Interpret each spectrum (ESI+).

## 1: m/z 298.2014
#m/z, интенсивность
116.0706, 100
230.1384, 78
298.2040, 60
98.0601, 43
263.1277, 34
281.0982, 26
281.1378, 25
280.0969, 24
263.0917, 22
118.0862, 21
Ion C16H28NO4+, likely [M+H]+ of C16H27NO4; structure open. RT = 4.4 min.
Assigned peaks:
  298.2040 C16H28NO4+ precursor
  230.1384 C11H20NO4+ (loss of C5H8)
  118.0862 C5H12NO2+ (loss of C11H16O2)
  116.0706 C5H10NO2+ (loss of C11H18O2)
  98.0601 C5H8NO+

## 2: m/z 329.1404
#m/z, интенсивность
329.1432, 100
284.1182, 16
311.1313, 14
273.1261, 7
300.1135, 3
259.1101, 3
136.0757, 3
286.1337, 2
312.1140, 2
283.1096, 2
Losses from the precursor: NH3 to 312.1140, HNCO to 286.1337, CH3NO to 284.1182. Low-mass fragments fit 136.0757 C8H10NO+. Often a marker: 136.0757 (tyrosine immonium); isomers are possible. RT = 4.0 min

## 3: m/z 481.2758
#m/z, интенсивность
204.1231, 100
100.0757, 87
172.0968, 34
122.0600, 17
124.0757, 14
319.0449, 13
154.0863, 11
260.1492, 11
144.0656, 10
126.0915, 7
Candidate ion formulas, none certain: C21H41N2O10+ (score 0.62, explains 90%). Assuming C21H41N2O10+: fragment formulas: 260.1492 C12H22NO5+, 204.1231 C9H18NO4+, 172.0968 C8H14NO3+, 154.0863 C8H12NO2+, 144.0656 C6H10NO3+, 126.0915 C7H12NO+, 124.0757 C7H10NO+, 122.0600 C7H8NO+, 100.0757 C5H10NO+. RT = 4.0 min

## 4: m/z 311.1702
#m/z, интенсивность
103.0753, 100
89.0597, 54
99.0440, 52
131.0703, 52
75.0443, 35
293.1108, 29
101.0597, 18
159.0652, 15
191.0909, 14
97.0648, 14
Ion C13H27O8+, likely [M+H]+ of C13H26O8; structure open. This scan alone may not settle the call. RT = 4.0 min.
Assigned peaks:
  191.0909 C8H15O5+ (loss of C5H12O3)
  159.0652 C7H11O4+ (loss of C6H16O4)
  131.0703 C6H11O3+ (loss of C7H16O5)
  103.0753 C5H11O2+
  101.0597 C5H9O2+
  99.0440 C5H7O2+
  97.0648 C6H9O+
  89.0597 C4H9O2+
  75.0443 C3H7O2+

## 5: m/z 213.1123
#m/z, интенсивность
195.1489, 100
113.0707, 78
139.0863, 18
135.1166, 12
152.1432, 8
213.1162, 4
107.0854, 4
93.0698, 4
The ion is C11H17O4+. This scan alone may not settle the call. Much of the strong signal is not assigned to this ion. RT = 3.9 min

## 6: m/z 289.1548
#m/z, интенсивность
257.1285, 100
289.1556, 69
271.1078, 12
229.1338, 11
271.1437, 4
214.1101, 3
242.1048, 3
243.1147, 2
Tentatively COC(=O)c1ccc(C)cc1C1=NC(C)(C(C)C)C(=O)N1 (C16H20N2O3, [M+H]+). RT = 3.9 min.
Assigned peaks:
  289.1556 C16H21N2O3+ precursor
  257.1285 C15H17N2O2+ (loss of CH4O)
  229.1338 C14H17N2O+ (loss of C2H4O2)
Candidates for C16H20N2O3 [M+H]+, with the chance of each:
  COC(=O)c1ccc(C)cc1C1=NC(C)(C(C)C)C(=O)N1: 62%
  Imazamethabenz methyl (meta), COC(=O)c1cc(C)ccc1C1=NC(C)(C(C)C)C(=O)N1: 16%
  Rollipyrrole, C=CC1=C(C)C(=O)NC1(C=C1NC(=O)C(CC)=C1C)OC: 6%
  CCC1=C(C)C(=O)NC1=Cc1[nH]c(C)c(C(=O)OC)c1C: 4%
  something else: 12%

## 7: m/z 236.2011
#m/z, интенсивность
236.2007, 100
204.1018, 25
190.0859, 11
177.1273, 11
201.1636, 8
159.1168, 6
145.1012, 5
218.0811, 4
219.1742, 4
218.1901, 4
Best ion formula, uncertain: C15H26NO+. RT = 4.4 min

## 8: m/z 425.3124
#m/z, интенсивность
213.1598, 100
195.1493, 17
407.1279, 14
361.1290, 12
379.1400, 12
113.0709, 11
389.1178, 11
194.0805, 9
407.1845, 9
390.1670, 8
Best ion formula, uncertain: C22H41N4O4+. RT = 3.9 min.
Assigned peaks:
  213.1598 C11H21N2O2+
  195.1493 C11H19N2O+
  194.0805 C10H12NO3+
  113.0709 C5H9N2O+

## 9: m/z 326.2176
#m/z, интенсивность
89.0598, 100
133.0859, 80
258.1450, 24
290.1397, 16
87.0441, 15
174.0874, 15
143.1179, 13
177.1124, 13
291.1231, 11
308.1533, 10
Low-mass fragments fit 174.0874 C6H12N3O3+, 143.1179 C7H15N2O+, 89.0598 C4H9O2+, 87.0441 C4H7O2+. Often a marker: 89.0598 (polyethylene glycol unit); isomers are possible. Candidate ion formulas, none certain: C14H32NO7+ (score 0.42, explains 42%). RT = 4.1 min

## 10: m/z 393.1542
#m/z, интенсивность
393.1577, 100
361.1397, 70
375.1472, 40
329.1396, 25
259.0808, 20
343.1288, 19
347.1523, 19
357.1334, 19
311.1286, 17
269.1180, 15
Losses from the precursor: 2 H2O to 357.1334. RT = 4.4 min

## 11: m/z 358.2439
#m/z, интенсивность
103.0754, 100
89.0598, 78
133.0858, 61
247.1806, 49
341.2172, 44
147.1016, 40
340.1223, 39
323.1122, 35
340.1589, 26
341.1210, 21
Ion C15H36NO8+, likely [M+NH4]+ of C15H32O8; structure open. Class: Organooxygen compounds. RT = 4.0 min.
Assigned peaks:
  341.2172 C15H33O8+ (loss of NH3)
  147.1016 C7H15O3+
  103.0754 C5H11O2+
  89.0598 C4H9O2+
Candidates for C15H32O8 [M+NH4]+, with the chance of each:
  COCCOCCOCCOCCOCCOCCOCCO: 38%
  something else: 62%

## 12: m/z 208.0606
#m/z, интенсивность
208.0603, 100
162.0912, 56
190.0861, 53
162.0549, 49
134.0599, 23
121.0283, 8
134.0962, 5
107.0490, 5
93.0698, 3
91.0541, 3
Best ion formula, uncertain: C10H10NO4+. The call may need more than this one scan. RT = 4.3 min

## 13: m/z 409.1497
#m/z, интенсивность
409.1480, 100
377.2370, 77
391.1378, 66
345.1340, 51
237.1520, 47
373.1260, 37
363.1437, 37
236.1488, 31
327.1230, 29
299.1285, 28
The ion is C20H25O9+. RT = 4.3 min.
Assigned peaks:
  409.1480 C20H25O9+ precursor
  391.1378 C20H23O8+ (loss of H2O)
  363.1437 C19H23O7+ (loss of CH2O2)
  345.1340 C19H21O6+ (loss of CH2O2 + H2O)
  327.1230 C19H19O5+ (loss of CH6O4)
  299.1285 C18H19O4+ (loss of C2H6O5)

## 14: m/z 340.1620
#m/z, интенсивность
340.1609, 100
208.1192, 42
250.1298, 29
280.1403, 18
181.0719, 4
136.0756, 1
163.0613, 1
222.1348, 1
Losses from the precursor: C2H4O2 to 280.1403, C5H8O4 to 208.1192. RT = 4.4 min

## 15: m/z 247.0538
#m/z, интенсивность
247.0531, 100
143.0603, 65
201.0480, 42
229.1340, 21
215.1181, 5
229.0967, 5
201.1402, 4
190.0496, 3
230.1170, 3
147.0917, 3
Tentatively Dihydrocamalexic acid, O=C(O)C1CSC(c2c[nH]c3ccccc23)=N1 (C12H10N2O2S, [M+H]+). Class: Carboxylic acids and derivatives. RT = 4.1 min.
Assigned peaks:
  247.0531 C12H11N2O2S+ precursor
  201.0480 C11H9N2S+ (loss of CH2O2)
  147.0917 C9H11N2+ (loss of C3O2S)
  143.0603 C9H7N2+ (loss of C3H4O2S)
Candidates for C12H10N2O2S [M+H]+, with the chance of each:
  Dihydrocamalexic acid, O=C(O)C1CSC(c2c[nH]c3ccccc23)=N1: 57%
  O=C(O)C1CSC(c2cccc3[nH]ccc23)=N1: 3%
  something else: 40%

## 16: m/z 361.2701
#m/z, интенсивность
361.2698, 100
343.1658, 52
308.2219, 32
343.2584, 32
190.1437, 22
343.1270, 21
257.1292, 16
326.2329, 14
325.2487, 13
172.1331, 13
Ion C18H37N2O5+, likely [M+H]+ of C18H36N2O5; structure open. RT = 4.0 min.
Assigned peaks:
  361.2698 C18H37N2O5+ precursor
  343.2584 C18H35N2O4+ (loss of H2O)
  326.2329 C18H32NO4+ (loss of H2O + NH3)
  325.2487 C18H33N2O3+ (loss of 2 H2O)
  308.2219 C18H30NO3+ (loss of 2 H2O + NH3)
  190.1437 C9H20NO3+ (loss of C9H17NO2)
  172.1331 C9H18NO2+ (loss of C9H19NO3)

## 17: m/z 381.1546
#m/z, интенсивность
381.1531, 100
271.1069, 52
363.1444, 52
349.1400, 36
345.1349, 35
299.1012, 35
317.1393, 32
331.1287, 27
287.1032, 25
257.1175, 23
The ion is C19H25O8+. RT = 4.4 min.
Assigned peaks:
  381.1531 C19H25O8+ precursor
  363.1444 C19H23O7+ (loss of H2O)
  317.1393 C18H21O5+ (loss of CH2O2 + H2O)
  257.1175 C16H17O3+ (loss of C3H8O5)

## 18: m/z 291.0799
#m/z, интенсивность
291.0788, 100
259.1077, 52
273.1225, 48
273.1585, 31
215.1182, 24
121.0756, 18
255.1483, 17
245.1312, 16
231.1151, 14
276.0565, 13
Best ion formula, uncertain: C14H15N2O3S+. The call may need more than this one scan. RT = 4.1 min

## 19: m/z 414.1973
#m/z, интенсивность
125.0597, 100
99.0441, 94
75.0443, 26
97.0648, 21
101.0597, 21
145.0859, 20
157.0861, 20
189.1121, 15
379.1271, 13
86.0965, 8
Ion C16H32NO11+, likely [M+NH4]+ of C16H28O11; structure open. RT = 4.2 min.
Assigned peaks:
  189.1121 C9H17O4+
  157.0861 C8H13O3+
  145.0859 C7H13O3+
  125.0597 C7H9O2+
  101.0597 C5H9O2+
  99.0441 C5H7O2+
  97.0648 C6H9O+
  75.0443 C3H7O2+

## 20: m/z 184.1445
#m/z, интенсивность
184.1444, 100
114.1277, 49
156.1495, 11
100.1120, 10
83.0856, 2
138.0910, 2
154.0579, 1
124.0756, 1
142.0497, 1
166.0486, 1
Ion C9H18N3O+, likely [M+H]+ of C9H17N3O; structure open. Class: Carboxylic acids and derivatives. RT = 4.3 min.
Assigned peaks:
  184.1444 C9H18N3O+ precursor
  156.1495 C8H18N3+ (loss of CO)
  138.0910 C8H12NO+ (loss of CH6N2)
  114.1277 C7H16N+ (loss of C2H2N2O)
  100.1120 C6H14N+ (loss of C3H4N2O)
  83.0856 C6H11+ (loss of C3H7N3O)
Candidates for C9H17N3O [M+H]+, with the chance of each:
  CCCCCC1C(=O)N=C(N)N1C (in silico): 16%
  something else: 84%

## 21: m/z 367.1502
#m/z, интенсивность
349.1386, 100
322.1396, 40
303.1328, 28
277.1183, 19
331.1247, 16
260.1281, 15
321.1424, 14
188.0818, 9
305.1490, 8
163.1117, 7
Losses from the precursor: H2O to 349.1386, CH2O2 + H2O to 303.1328. Low-mass fragments fit 163.1117 C11H15O+. RT = 4.3 min

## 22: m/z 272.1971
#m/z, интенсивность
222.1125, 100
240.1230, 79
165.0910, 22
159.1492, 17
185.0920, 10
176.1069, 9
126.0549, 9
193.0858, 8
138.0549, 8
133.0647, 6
Best ion formula, uncertain: C13H26N3O3+. This scan alone may not settle the call. Much of the strong signal is not assigned to this ion. RT = 4.2 min

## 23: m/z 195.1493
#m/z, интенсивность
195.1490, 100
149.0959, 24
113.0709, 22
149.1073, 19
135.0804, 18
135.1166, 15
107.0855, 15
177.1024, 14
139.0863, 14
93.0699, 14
Best ion formula, uncertain: C11H19N2O+. RT = 3.9 min.
Assigned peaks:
  195.1490 C11H19N2O+ precursor
  149.1073 C9H13N2+ (loss of C2H6O)
  149.0959 C10H13O+ (loss of CH6N2)
  139.0863 C7H11N2O+ (loss of C4H8)
  135.1166 C10H15+ (loss of CH4N2O)
  135.0804 C9H11O+ (loss of C2H8N2)
  113.0709 C5H9N2O+ (loss of C6H10)
  107.0855 C8H11+ (loss of C3H8N2O)
  93.0699 C7H9+ (loss of C4H10N2O)

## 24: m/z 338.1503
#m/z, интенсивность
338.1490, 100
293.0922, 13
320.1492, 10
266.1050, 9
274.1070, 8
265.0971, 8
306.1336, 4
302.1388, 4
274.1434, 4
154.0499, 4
[M+H]+ of C19H19N3O3; probably Zolpidem carboxylic acid, Cc1ccc2nc(-c3ccc(C(=O)O)cc3)c(CC(=O)N(C)C)n2c1 or a near isomer. RT = 4.2 min

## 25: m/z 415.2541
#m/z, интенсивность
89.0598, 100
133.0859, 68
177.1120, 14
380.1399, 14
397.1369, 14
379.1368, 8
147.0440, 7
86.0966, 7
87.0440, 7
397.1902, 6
Likely Nonaethylene glycol, OCCOCCOCCOCCOCCOCCOCCOCCOCCO (C18H38O10, [M+H]+). RT = 3.9 min.
Assigned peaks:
  177.1120 C8H17O4+ from *CCOCCOCCOCCO
  147.0440 C9H7O2+
  89.0598 C4H9O2+ from *CCOCCO
  87.0440 C4H7O2+
Candidates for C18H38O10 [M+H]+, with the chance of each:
  Nonaethylene glycol, OCCOCCOCCOCCOCCOCCOCCOCCOCCO: 83%
  something else: 17%

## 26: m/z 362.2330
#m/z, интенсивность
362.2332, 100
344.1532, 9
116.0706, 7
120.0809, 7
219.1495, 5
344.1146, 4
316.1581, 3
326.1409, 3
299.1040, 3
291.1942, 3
Low-mass fragments fit 120.0809 C8H10N+, 116.0706 C5H10NO2+. Often a marker: 120.0809 (phenylalanine immonium); isomers are possible. RT = 4.0 min

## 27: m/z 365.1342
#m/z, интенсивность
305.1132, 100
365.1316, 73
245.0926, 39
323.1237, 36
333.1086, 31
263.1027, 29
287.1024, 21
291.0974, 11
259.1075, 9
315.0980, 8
Losses from the precursor: CH4O to 333.1086, C2H2O to 323.1237, C2H4O2 to 305.1132. Candidate ion formulas, none certain: C17H21N2O7+ (score 0.58, explains 82%). The first would be C17H20N2O7 as [M+H]+. Assuming C17H21N2O7+: fragment formulas: 333.1086 C16H17N2O6+, 323.1237 C15H19N2O6+, 315.0980 C16H15N2O5+, 305.1132 C15H17N2O5+, 291.0974 C14H15N2O5+, 287.1024 C15H15N2O4+, 263.1027 C13H15N2O4+, 259.1075 C14H15N2O3+, 245.0926 C13H13N2O3+. RT = 4.4 min

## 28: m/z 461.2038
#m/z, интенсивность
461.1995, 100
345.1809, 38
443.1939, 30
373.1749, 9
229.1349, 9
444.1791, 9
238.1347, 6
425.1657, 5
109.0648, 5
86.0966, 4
Losses from the precursor: H2O to 443.1939. Candidate ion formulas, none certain: C22H29N4O7+ (score 0.74, explains 76%). The first would be C22H28N4O7 as [M+H]+. Assuming C22H29N4O7+: fragment formulas: 443.1939 C22H27N4O6+, 373.1749 C20H25N2O5+, 345.1809 C19H25N2O4+, 238.1347 C15H16N3+, 109.0648 C7H9O+, 86.0966 C5H12N+. RT = 4.3 min

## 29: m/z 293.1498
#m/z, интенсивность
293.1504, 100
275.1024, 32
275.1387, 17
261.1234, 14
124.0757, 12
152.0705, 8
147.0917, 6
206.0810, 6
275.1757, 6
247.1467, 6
Best ion formula, uncertain: C15H21N2O4+. RT = 4.0 min.
Assigned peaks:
  293.1504 C15H21N2O4+ precursor
  275.1387 C15H19N2O3+ (loss of H2O)
  261.1234 C14H17N2O3+ (loss of CH4O)
  206.0810 C11H12NO3+ (loss of C4H9NO)
  152.0705 C8H10NO2+ (loss of C7H11NO2)
  147.0917 C9H11N2+ (loss of C6H10O4)
  124.0757 C7H10NO+ (loss of C8H11NO3)

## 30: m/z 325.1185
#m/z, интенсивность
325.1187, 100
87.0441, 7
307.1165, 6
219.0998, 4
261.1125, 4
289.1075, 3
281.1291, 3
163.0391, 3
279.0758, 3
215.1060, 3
Losses from the precursor: CO2 to 281.1291, C2H6O to 279.0758. Low-mass fragments fit 87.0441 C4H7O2+. RT = 4.1 min

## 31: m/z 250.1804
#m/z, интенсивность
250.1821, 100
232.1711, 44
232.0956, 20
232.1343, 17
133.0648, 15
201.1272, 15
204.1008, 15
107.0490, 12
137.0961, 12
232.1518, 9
Low-mass fragments fit 137.0961 C9H13O+, 107.0490 C7H7O+. RT = 4.2 min

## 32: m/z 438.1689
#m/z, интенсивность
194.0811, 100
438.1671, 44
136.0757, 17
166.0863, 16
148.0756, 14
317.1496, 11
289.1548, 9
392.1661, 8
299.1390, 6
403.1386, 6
Ion C20H28N3O6S+, likely [M+H]+ of C20H27N3O6S; structure open. RT = 4.1 min.
Assigned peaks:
  438.1671 C20H28N3O6S+ precursor
  317.1496 C17H21N2O4+ (loss of C3H7NO2S)
  299.1390 C17H19N2O3+ (loss of C3H9NO3S)
  289.1548 C16H21N2O3+ (loss of C4H7NO3S)
  194.0811 C10H12NO3+
  166.0863 C9H12NO2+
  148.0756 C9H10NO+
  136.0757 C8H10NO+

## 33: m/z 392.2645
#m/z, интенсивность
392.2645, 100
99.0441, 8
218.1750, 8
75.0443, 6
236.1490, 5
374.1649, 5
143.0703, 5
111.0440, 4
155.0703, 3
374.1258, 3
Best ion formula, uncertain: C19H38NO7+. The call may need more than this one scan. RT = 4.5 min.
Assigned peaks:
  392.2645 C19H38NO7+ precursor
  236.1490 C10H22NO5+ (loss of C9H16O2)
  218.1750 C11H24NO3+ (loss of C8H14O4)
  155.0703 C8H11O3+
  143.0703 C7H11O3+
  111.0440 C6H7O2+
  99.0441 C5H7O2+
  75.0443 C3H7O2+

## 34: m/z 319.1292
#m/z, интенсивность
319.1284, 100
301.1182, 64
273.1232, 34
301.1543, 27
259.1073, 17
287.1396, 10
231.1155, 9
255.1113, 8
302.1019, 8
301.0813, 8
Best ion formula, uncertain: C16H19N2O5+. RT = 4.2 min.
Assigned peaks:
  319.1284 C16H19N2O5+ precursor
  302.1019 C16H16NO5+ (loss of NH3)
  301.1182 C16H17N2O4+ (loss of H2O)
  273.1232 C15H17N2O3+ (loss of CH2O2)
  259.1073 C14H15N2O3+ (loss of C2H4O2)

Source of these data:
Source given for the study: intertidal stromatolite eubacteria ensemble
Instrument: Q Exactive
Study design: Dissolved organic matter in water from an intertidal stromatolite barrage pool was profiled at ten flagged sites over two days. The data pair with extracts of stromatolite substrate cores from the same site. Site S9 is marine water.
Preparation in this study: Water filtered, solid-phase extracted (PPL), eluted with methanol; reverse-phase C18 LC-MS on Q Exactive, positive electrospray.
Sample: extract: methanol (100%); method: C18 reverse phase, positive ESI, Q Exactive; setting: stromatolite barrage pool; material: pool water (dissolved organic matter); site: S8
Project: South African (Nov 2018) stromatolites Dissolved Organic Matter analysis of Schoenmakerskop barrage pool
